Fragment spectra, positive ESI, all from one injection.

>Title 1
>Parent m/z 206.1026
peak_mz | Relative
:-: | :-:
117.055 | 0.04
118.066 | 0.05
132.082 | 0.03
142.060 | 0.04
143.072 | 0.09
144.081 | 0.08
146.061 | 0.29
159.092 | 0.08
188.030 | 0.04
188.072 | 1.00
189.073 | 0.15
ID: Unassigned. RT = 0.9 min

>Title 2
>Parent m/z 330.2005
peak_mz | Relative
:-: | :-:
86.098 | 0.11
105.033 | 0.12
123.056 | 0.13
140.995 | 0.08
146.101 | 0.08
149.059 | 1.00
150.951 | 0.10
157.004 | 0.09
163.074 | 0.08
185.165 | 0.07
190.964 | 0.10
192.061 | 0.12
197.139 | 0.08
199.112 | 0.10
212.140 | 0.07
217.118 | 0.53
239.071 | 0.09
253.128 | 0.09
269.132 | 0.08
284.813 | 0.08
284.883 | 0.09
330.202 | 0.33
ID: Low-mass fragments fit 86.098 C5H12N+. RT = 0.9 min

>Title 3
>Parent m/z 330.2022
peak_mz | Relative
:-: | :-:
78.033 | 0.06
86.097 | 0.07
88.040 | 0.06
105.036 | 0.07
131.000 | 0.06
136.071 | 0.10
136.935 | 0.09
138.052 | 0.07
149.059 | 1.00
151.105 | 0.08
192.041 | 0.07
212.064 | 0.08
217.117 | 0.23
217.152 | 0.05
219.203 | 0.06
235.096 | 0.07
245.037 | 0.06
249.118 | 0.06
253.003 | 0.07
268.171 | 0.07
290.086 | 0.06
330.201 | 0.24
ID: Low-mass fragments fit 88.040 C3H6NO2+, 86.097 C5H12N+. RT = 1.0 min

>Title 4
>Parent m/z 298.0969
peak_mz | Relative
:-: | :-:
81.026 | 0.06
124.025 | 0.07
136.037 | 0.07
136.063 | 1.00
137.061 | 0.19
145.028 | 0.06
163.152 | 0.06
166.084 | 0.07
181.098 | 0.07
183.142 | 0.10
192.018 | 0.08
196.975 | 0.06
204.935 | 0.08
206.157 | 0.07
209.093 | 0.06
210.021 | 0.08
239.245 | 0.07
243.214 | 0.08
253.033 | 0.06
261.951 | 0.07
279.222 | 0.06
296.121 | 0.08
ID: Tentatively 5'-methylthioadenosine, CSCC1OC(n2cnc3c(N)ncnc32)C(O)C1O (C11H15N5O3S, [M+H]+). RT = 1.0 min.
Fragment ions: m/z 136.063 C5H6N5+; m/z 137.061 C8H9O2+; m/z 181.098 C9H13N2O2+; m/z 209.093 C10H13N2O3+
Candidates for C11H15N5O3S [M+H]+, with the chance of each: 58% 5'-methylthioadenosine, CSCC1OC(n2cnc3c(N)ncnc32)C(O)C1O; 42% other

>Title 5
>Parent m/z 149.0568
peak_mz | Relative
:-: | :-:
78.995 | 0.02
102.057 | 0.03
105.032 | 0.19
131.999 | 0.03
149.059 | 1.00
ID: Best ion formula, uncertain: C7H10NaO2+. A better scan would help confirm this. RT = 1.1 min

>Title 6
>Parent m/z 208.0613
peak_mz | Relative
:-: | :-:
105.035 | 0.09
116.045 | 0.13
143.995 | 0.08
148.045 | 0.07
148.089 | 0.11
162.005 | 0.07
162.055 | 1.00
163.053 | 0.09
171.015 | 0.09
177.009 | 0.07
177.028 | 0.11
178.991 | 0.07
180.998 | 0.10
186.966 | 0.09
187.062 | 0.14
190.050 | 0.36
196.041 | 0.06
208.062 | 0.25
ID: Best ion formula, uncertain: C10H10NO4+. RT = 1.4 min.
Fragment ions: m/z 105.035 C7H5O+; m/z 162.055 C9H8NO2+; m/z 190.050 C10H8NO3+; m/z 208.062 C10H10NO4+ precursor
Candidates for C10H9NO4 [M+H]+, with the chance of each: 8% 6,8-dihydroxy-3,4-dihydroisoquinoline-3-carboxylic acid, O=C(O)C1Cc2cc(O)cc(O)c2C=N1; 8% 2-(6-hydroxy-2-oxo-1,3-dihydroindol-3-yl)acetic acid, O=C(O)CC1C(=O)Nc2cc(O)ccc21; 3% 2-(7-hydroxy-2-oxo-1,3-dihydroindol-3-yl)acetic acid, O=C(O)CC1C(=O)Nc2c(O)cccc21; 81% other

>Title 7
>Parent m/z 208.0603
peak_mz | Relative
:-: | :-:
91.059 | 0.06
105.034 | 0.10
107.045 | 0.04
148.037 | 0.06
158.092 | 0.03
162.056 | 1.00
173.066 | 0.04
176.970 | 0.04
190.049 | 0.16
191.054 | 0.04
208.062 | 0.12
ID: Ion C10H10NO4+, likely [M+H]+ of C10H9NO4; structure open. A better scan would help confirm this. RT = 1.5 min.
Fragment ions: m/z 105.034 C7H5O+; m/z 162.056 C9H8NO2+; m/z 190.049 C10H8NO3+; m/z 208.062 C10H10NO4+ precursor

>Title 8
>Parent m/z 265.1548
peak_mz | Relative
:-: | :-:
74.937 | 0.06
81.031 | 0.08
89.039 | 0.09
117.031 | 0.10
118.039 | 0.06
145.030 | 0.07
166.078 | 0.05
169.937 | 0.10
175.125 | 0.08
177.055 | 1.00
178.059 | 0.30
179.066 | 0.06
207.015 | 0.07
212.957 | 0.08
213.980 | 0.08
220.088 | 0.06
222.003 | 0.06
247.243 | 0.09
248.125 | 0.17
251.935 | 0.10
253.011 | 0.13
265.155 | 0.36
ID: Likely Feruloylputrescine, COc1cc(C=CC(=O)NCCCCN)ccc1O or a close isomer (C14H20N2O3, [M+H]+). RT = 1.8 min.
Fragment ions: m/z 89.039 C7H5+; m/z 117.031 C3H5N2O3+; m/z 145.030 C9H5O2+; m/z 175.125 C11H15N2+; m/z 177.055 C10H9O3+; m/z 265.155 C14H21N2O3+ precursor
Candidates for C14H20N2O3 [M+H]+, with the chance of each: 44% Feruloylputrescine, COc1cc(C=CC(=O)NCCCCN)ccc1O; 5% COc1ccc(C=CC(=O)NCCCCN)cc1O; 51% other

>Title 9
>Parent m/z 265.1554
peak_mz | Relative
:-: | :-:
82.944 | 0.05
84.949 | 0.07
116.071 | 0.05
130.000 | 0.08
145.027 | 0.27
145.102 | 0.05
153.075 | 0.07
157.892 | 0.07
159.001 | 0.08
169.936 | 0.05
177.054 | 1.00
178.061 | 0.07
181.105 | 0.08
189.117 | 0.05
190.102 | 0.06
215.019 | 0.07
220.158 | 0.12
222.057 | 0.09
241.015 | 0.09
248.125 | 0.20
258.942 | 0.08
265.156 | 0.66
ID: Tentatively Feruloylputrescine, COc1cc(C=CC(=O)NCCCCN)ccc1O (C14H20N2O3, [M+H]+). RT = 1.8 min.
Fragment ions: m/z 116.071 C5H10NO2+; m/z 145.027 C9H5O2+; m/z 145.102 C11H13+; m/z 177.054 C10H9O3+; m/z 265.156 C14H21N2O3+ precursor
Candidates for C14H20N2O3 [M+H]+, with the chance of each: 69% Feruloylputrescine, COc1cc(C=CC(=O)NCCCCN)ccc1O; 14% COc1ccc(C=CC(=O)NCCCCN)cc1O; 17% other

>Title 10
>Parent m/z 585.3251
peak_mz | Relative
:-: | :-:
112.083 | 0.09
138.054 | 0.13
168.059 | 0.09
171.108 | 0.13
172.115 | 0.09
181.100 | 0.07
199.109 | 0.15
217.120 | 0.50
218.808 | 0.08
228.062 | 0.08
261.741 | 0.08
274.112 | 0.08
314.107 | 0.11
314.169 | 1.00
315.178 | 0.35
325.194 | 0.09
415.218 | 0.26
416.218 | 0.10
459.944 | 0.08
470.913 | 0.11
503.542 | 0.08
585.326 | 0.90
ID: Ion C26H45N6O9+, likely [M+H]+ of C26H44N6O9; structure open. A better scan would help confirm this. RT = 1.9 min.
Fragment ions: m/z 138.054 C7H8NO2+; m/z 181.100 C14H13+; m/z 199.109 C9H15N2O3+; m/z 228.062 C8H10N3O5+; m/z 416.218 C17H30N5O7+; m/z 585.326 C26H45N6O9+ precursor
Candidates for C26H44N6O9 [M+H]+, with the chance of each: 14% CC(N)C(=O)NC(C(=O)NC(C(=O)N1CCCC1C(=O)N1CCCC1C(=O)NC(C(=O)O)C(C)O)C(C)O)C(C)C (in silico); 86% other

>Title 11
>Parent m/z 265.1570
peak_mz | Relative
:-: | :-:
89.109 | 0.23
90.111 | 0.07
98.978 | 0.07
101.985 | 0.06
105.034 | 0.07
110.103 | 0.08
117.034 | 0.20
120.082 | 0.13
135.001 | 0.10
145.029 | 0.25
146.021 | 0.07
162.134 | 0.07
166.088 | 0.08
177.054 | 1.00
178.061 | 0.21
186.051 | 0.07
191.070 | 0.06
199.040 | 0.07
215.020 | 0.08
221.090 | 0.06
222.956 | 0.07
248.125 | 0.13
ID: Likely Feruloylputrescine, COc1cc(C=CC(=O)NCCCCN)ccc1O or a close isomer (C14H20N2O3, [M+H]+). Class: Cinnamic acids and derivatives. RT = 1.9 min.
Fragment ions: m/z 105.034 C7H5O+; m/z 117.034 C8H5O+; m/z 120.082 C8H10N+; m/z 145.029 C9H5O2+; m/z 166.088 C9H12NO2+; m/z 177.054 C10H9O3+; m/z 191.070 C11H11O3+
Candidates for C14H20N2O3 [M+H]+, with the chance of each: 47% Feruloylputrescine, COc1cc(C=CC(=O)NCCCCN)ccc1O; 18% COc1ccc(C=CC(=O)NCCCCN)cc1O; 35% other

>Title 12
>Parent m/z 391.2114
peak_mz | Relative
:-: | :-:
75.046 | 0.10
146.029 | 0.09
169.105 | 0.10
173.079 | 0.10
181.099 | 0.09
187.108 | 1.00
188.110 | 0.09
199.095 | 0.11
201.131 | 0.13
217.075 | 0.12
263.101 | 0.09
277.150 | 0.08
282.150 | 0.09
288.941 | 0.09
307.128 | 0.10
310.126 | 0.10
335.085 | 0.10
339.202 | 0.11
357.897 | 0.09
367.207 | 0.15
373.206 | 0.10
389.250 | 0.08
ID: Low-mass fragments fit 75.046 C3H7O2+. RT = 2.0 min

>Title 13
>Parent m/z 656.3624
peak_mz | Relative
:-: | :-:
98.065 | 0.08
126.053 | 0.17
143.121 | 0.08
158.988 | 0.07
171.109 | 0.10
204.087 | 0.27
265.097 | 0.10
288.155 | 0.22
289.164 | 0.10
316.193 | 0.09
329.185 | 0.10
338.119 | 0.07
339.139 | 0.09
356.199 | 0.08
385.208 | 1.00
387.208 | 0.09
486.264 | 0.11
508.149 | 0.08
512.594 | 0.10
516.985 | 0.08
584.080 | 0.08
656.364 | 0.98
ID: Ion C29H50N7O10+, likely [M+H]+ of C29H49N7O10; structure open. A better scan would help confirm this. RT = 2.0 min.
Fragment ions: m/z 265.097 C16H13N2O2+; m/z 656.364 C29H50N7O10+ precursor
Candidates for C29H49N7O10 [M+H]+, with the chance of each: 11% CC(N)C(=O)NC(C(=O)NC(C(=O)N1CCCC1C(=O)N1CCCC1C(=O)NC(C(=O)NC(C)C(=O)O)C(C)O)C(C)O)C(C)C (in silico); 89% other

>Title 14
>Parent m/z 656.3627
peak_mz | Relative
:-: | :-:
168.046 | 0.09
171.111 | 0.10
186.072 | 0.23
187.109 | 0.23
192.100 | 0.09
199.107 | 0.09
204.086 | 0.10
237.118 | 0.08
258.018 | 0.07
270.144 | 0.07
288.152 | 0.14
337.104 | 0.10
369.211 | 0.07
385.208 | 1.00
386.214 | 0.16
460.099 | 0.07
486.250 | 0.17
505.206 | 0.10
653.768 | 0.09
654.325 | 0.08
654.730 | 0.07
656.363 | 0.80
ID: Ion C29H50N7O10+, likely [M+H]+ of C29H49N7O10; structure open. Class: Polypeptides. A better scan would help confirm this. RT = 2.0 min.
Fragment ions: m/z 168.046 C11H6NO+; m/z 187.109 C8H15N2O3+; m/z 199.107 C9H15N2O3+; m/z 656.363 C29H50N7O10+ precursor
Candidates for C29H49N7O10 [M+H]+, with the chance of each: 12% CC(N)C(=O)NC(C(=O)NC(C(=O)N1CCCC1C(=O)N1CCCC1C(=O)NC(C(=O)NC(C)C(=O)O)C(C)O)C(C)O)C(C)C (in silico); 88% other

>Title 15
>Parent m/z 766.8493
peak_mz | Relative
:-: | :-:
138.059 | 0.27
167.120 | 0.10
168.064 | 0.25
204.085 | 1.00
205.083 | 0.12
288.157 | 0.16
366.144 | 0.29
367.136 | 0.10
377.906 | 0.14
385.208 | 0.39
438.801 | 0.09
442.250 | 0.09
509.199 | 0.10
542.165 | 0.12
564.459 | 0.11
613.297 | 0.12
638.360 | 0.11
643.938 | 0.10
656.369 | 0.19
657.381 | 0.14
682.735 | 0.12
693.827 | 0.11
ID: Low-mass fragments fit 167.120 C9H15N2O+. RT = 2.1 min

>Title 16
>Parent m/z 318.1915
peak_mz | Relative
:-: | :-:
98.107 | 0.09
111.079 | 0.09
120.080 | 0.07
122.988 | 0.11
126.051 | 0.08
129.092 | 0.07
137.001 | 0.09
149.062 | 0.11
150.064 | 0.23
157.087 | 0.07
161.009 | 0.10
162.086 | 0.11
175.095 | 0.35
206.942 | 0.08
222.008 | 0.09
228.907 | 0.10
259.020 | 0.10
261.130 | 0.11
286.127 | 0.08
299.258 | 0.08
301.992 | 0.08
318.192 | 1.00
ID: Best ion formula, uncertain: C15H28NO6+. A better scan would help confirm this. RT = 2.1 min

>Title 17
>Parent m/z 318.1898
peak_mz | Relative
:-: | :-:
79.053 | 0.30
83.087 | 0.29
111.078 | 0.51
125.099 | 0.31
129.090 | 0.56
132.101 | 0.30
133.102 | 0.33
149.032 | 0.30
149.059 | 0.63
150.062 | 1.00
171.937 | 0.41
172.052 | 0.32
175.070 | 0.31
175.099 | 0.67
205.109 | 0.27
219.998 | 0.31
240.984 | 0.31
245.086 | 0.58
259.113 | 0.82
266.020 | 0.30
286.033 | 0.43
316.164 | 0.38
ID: Low-mass fragments fit 133.102 C10H13+, 83.087 C6H11+. RT = 2.1 min

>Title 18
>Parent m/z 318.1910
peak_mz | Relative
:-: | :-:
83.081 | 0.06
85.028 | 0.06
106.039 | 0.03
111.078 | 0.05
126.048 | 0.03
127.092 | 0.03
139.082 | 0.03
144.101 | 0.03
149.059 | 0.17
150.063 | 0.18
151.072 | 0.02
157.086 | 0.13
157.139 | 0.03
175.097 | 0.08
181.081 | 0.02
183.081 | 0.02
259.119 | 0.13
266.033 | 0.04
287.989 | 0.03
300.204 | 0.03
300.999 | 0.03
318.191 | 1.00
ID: Composition C15H28NO6+; not identified further. A better scan would help confirm this. RT = 2.1 min

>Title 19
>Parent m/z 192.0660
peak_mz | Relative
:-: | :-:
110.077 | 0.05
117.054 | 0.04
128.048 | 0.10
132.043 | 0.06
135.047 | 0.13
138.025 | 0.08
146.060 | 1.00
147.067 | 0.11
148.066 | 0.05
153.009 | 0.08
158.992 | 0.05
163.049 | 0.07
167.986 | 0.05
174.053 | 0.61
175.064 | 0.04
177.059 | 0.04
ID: Tentatively (2-oxo-2,3-dihydro-1H-indol-3-yl)acetic acid, O=C(O)CC1C(O)=Nc2ccccc21 (C10H9NO3, [M+H]+). A better scan would help confirm this. RT = 2.1 min.
Fragment ions: m/z 128.048 C9H6N+; m/z 146.060 C9H8NO+
Candidates for C10H9NO3 [M+H]+, with the chance of each: 57% (2-oxo-2,3-dihydro-1H-indol-3-yl)acetic acid, O=C(O)CC1C(O)=Nc2ccccc21; 4% 5-hydroxyindole-3-acetic acid, O=C(O)Cc1c[nH]c2ccc(O)cc12; 39% other

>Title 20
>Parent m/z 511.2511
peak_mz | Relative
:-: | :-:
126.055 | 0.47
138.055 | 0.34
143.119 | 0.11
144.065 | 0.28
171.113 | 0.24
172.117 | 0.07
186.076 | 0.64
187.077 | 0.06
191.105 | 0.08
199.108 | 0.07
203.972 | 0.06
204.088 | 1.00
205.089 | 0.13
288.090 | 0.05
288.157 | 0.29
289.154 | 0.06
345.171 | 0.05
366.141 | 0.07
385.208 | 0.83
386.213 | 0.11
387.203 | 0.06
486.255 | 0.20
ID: Formula candidates: C21H39N2O12+, score 0.11. RT = 2.1 min

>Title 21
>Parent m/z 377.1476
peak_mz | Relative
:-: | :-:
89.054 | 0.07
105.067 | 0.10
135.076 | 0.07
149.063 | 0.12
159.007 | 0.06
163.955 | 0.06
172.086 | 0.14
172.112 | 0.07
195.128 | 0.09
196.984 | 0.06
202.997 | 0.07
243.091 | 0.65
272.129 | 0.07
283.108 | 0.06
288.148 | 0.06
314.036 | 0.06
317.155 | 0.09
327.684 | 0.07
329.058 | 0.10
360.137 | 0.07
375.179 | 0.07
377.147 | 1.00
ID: Tentatively Riboflavin, Cc1cc2nc3c(=O)[nH]c(=O)nc-3n(CC(O)C(O)C(O)CO)c2cc1C (C17H20N4O6, [M+H]+). RT = 2.3 min.
Fragment ions: m/z 105.067 C3H9N2O2+; m/z 135.076 C4H11N2O3+; m/z 172.086 C10H10N3+; m/z 172.112 C12H14N+; m/z 243.091 C12H11N4O2+; m/z 272.129 C16H18NO3+; m/z 283.108 C16H15N2O3+; m/z 377.147 C17H21N4O6+ precursor
Candidates for C17H20N4O6 [M+H]+, with the chance of each: 58% Riboflavin, Cc1cc2nc3c(=O)[nH]c(=O)nc-3n(CC(O)C(O)C(O)CO)c2cc1C; 42% other

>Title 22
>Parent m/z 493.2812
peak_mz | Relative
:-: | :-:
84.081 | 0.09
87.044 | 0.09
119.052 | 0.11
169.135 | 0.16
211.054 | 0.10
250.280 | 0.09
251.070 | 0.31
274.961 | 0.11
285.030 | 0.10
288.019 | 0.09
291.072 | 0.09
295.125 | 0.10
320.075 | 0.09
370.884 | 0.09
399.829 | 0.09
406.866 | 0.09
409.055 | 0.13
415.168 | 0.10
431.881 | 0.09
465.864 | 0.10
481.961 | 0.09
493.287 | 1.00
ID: Best ion formula, uncertain: C28H37N4O4+. A better scan would help confirm this. RT = 2.3 min

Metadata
Source: Homo sapiens
Acquired on: impact
Run details: material: feces; clinical group: healthy; time: day 2; method: C18 reverse phase, ESI positive, Maxis Impact HD; extract: ethanol-water (9:1)
Dataset: Malawi Legume Study
MassIVE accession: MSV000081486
